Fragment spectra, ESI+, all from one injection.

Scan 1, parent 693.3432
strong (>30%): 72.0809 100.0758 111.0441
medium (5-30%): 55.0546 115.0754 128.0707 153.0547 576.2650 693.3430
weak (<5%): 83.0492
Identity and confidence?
Fragments with one fitting formula: 153.0547 C8H9O3+, 128.0707 C6H10NO2+, 115.0754 C6H11O2+, 111.0441 C6H7O2+, 100.0758 C5H10NO+, 72.0809 C4H10N+, 55.0546 C4H7+. Candidate ion formulas, none certain: C31H53N2O15+ (score 0.16, explains 97%). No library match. It comes off at 4.1 min.

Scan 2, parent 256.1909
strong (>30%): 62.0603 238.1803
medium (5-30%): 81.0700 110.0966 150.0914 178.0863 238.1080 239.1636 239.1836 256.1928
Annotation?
Tentatively the lipid NAE 12:2;O (C14H25NO3, [M+H]+). It comes off at 4.1 min.
Peak formulas, by exact mass: 62.0603 C2H8NO+; 81.0700 C6H9+; 110.0966 C7H12N+; 238.1803 C14H24NO2+; 239.1636 C14H23O3+; 256.1928 precursor

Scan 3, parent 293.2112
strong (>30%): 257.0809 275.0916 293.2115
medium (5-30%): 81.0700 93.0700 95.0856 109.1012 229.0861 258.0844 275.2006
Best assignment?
The ion is C18H29O3+. Some main peaks are unassigned, so the spectrum may be mixed. It comes off at 4.1 min.

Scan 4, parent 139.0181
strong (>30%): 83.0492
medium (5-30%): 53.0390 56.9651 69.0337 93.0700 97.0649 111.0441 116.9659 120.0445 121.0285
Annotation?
Likely calcium adduct ion: CaC4H7N2O+. This scan alone may not settle the call. It comes off at 4.1 min.

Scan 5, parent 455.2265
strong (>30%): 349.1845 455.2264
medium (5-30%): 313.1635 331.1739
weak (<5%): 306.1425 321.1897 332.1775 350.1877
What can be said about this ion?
[M+Na]+ of C22H32N4O5; a weak lead is CC(C)CC1NC(=O)C(C)N(C)C(=O)CNC(=O)C(C(O)c2ccccc2)N(C)C1=O or something close to it. It comes off at 4.1 min.
Candidates for C22H32N4O5 [M+Na]+, with the chance of each: CC(C)CC1NC(=O)C(C)N(C)C(=O)CNC(=O)C(C(O)c2ccccc2)N(C)C1=O (52%); none of these (48%)
Peak formulas, by exact mass: 306.1425 C13H21N3NaO4+; 313.1635 C15H22N4NaO2+; 321.1897 C14H26N4NaO3+; 331.1739 C15H24N4NaO3+; 349.1845 C15H26N4NaO4+; 455.2264 precursor

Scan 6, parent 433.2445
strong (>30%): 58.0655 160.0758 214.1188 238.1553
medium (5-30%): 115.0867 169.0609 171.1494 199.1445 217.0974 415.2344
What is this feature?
[M+H]+ of C22H32N4O5; a weak lead is CC(C)CC1NC(=O)C(C)N(C)C(=O)CNC(=O)C(C(O)c2ccccc2)N(C)C1=O or something close to it. It comes off at 4.2 min.
Candidates for C22H32N4O5 [M+H]+, with the chance of each: CC(C)CC1NC(=O)C(C)N(C)C(=O)CNC(=O)C(C(O)c2ccccc2)N(C)C1=O (66%); none of these (34%)
Peak formulas, by exact mass: 58.0655 C3H8N+; 115.0867 C5H11N2O+; 160.0758 C10H10NO+; 169.0609 C7H9N2O3+; 171.1494 C9H19N2O+; 199.1445 C10H19N2O2+; 214.1188 C9H16N3O3+; 217.0974 C12H13N2O2+; 238.1553 C12H20N3O2+; 415.2344 C22H31N4O4+

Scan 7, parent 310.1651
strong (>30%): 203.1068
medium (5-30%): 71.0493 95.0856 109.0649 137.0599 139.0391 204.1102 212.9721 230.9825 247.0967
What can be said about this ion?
Likely formula C16H20O5 ([M+NH4]+, ion C16H24NO5+). It comes off at 4.2 min.
Peak formulas, by exact mass: 71.0493 C4H7O+; 95.0856 C7H11+; 109.0649 C7H9O+; 137.0599 C8H9O2+; 139.0391 C7H7O3+; 203.1068 C13H15O2+; 247.0967 C14H15O4+

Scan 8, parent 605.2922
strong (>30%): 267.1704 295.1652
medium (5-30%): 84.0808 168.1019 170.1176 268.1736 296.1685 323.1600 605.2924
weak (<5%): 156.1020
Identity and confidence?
Fragments with one fitting formula: 170.1176 C9H16NO2+, 84.0808 C5H10N+. Formula: undetermined. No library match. It comes off at 4.2 min.

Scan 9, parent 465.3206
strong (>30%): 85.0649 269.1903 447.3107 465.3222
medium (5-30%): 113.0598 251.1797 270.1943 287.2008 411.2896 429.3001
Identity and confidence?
Likely formula C27H44O6 ([M+H]+, ion C27H45O6+). It comes off at 4.2 min.
Peak formulas, by exact mass: 85.0649 C5H9O+; 113.0598 C6H9O2+; 251.1797 C19H23+; 287.2008 C19H27O2+; 411.2896 C27H39O3+; 429.3001 C27H41O4+; 447.3107 C27H43O5+; 465.3222 precursor

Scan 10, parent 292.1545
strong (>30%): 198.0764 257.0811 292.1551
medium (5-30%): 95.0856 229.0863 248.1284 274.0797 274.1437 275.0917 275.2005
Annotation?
Likely formula C16H21NO4 ([M+H]+, ion C16H22NO4+). It comes off at 4.2 min.
Peak formulas, by exact mass: 95.0856 C7H11+; 198.0764 C9H12NO4+; 229.0863 C14H13O3+; 248.1284 C14H18NO3+; 274.1437 C16H20NO3+; 292.1551 precursor

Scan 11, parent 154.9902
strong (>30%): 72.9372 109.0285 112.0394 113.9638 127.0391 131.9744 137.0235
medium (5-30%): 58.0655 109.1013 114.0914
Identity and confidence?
Likely iron adduct ion: FeC4H7N2O+. It comes off at 4.2 min.

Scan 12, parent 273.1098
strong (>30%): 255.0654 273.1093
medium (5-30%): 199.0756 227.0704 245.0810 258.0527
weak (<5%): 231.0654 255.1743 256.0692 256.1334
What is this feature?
Best ion formula, uncertain: C14H18NaO4+. This scan alone may not settle the call. It comes off at 4.2 min.

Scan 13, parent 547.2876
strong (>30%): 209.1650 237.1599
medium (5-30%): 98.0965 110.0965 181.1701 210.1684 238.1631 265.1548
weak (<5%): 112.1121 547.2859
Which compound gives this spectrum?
Best ion formula, uncertain: C28H44NaO9+. Another ion of the same compound would help confirm this. It comes off at 4.3 min.

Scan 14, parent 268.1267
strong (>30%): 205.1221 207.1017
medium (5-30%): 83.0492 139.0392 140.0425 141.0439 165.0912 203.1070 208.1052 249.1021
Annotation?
Fragments with one fitting formula: 83.0492 C5H7O+. Formula: undetermined. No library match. It comes off at 4.3 min.

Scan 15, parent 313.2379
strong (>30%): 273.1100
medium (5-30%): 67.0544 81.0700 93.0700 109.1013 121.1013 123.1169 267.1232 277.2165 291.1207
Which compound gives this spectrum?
Best ion formula, uncertain: C18H33O4+. It comes off at 4.3 min.
Peak formulas, by exact mass: 67.0544 C5H7+; 81.0700 C6H9+; 93.0700 C7H9+; 109.1013 C8H13+; 123.1169 C9H15+; 277.2165 C18H29O2+

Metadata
Species: Alternaria
MS platform: Q Exactive
Run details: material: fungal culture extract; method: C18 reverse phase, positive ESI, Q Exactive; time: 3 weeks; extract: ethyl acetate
Project: Chemical and Genetic Fungal Diversity
MassIVE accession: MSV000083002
